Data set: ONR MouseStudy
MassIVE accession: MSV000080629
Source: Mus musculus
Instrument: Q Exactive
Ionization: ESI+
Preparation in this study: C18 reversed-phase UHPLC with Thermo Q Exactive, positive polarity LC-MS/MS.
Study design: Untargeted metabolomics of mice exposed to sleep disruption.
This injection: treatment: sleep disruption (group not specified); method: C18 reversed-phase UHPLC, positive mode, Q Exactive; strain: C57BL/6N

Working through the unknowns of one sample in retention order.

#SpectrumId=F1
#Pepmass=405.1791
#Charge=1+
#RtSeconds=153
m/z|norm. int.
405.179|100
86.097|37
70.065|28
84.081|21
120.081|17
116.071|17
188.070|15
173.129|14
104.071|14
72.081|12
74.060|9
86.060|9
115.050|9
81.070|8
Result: Small ions: 120.081 C8H10N+, 116.071 C5H10NO2+, 115.050 C4H7N2O2+, 104.071 C4H10NO2+, 86.097 C5H12N+, 86.060 C4H8NO+, 84.081 C5H10N+, 81.070 C6H9+, 74.060 C3H8NO+, 72.081 C4H10N+, 70.065 C4H8N+. Commonly read as 120.081 (phenylalanine immonium), 86.097 (leucine or isoleucine immonium), 84.081 (lysine or pipecolate immonium), though other structures fit. No confident formula. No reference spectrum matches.

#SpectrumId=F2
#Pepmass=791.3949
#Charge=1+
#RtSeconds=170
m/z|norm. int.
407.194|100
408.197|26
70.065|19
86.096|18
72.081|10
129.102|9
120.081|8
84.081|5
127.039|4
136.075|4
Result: Small ions: 120.081 C8H10N+, 86.096 C5H12N+, 72.081 C4H10N+, 70.065 C4H8N+. Commonly read as 86.096 (leucine or isoleucine immonium), 70.065 (proline immonium), though other structures fit. No confident formula. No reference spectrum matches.

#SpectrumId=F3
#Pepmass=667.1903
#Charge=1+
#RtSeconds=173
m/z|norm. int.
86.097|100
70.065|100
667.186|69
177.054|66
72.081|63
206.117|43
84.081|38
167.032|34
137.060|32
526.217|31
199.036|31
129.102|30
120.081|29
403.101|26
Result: Small ions: 120.081 C8H10N+, 86.097 C5H12N+, 84.081 C5H10N+, 72.081 C4H10N+, 70.065 C4H8N+. Commonly read as 120.081 (phenylalanine immonium), 86.097 (leucine or isoleucine immonium), 84.081 (lysine or pipecolate immonium), though other structures fit. No confident formula. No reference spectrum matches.
